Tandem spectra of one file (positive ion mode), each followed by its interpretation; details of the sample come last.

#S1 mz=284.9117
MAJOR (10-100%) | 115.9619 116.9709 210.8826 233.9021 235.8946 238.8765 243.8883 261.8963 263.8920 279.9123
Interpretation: Reads as inorganic or metal-containing ion. Estimated probability 0.65. Retention time: 584 s.

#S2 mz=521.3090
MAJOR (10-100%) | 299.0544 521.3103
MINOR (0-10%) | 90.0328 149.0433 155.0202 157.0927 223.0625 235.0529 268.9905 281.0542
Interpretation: Reads as siloxane background ion. This scan alone may not settle the call. Estimated probability 0.93. Retention time: 583 s.

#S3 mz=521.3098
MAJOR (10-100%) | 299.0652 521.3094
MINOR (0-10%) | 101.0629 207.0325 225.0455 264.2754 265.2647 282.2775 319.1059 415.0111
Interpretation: Reads as siloxane background ion. This scan alone may not settle the call. Estimated probability 0.93. Retention time: 586 s.

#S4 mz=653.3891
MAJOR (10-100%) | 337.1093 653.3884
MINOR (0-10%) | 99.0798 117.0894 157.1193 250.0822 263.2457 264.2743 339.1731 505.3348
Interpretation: Tentative composition C35H57O11+. This scan alone may not settle the call. Retention time: 588 s.

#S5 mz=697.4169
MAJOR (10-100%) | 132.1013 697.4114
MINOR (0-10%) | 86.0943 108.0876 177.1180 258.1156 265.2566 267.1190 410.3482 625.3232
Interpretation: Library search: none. Formula: undetermined. Retention time: 586 s.

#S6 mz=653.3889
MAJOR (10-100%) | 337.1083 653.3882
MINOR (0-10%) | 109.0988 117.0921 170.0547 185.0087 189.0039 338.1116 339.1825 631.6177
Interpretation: Tentative composition C35H57O11+. This scan alone may not settle the call. Estimated probability 0.66. Retention time: 585 s.
Peak assignments: 117.0921: C6H13O2+ | 185.0087: C7H5O6+ | 189.0039: C6H5O7+ | 337.1083: C20H17O5+ | 653.3882: C35H57O11+ (precursor)

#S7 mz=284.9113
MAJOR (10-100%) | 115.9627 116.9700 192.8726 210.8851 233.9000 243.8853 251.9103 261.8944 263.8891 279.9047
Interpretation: Reads as inorganic or metal-containing ion. Estimated probability 0.65. Retention time: 584 s.

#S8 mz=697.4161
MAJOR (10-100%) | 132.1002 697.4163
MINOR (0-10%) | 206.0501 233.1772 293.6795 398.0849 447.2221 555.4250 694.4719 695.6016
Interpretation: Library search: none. Formula: undetermined. Retention time: 583 s.

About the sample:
Organism or sample type: Homo sapiens
MS platform: maXis
Treatment: antibiotic use: Never
Clinical group: rotavirus vaccine non-responder
Cesarean delivery: Yes
Material: stool
Extract: 90% ethanol
Title: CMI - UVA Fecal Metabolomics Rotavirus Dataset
Keywords: CMI, GNPS, Fecal, Metabolomics
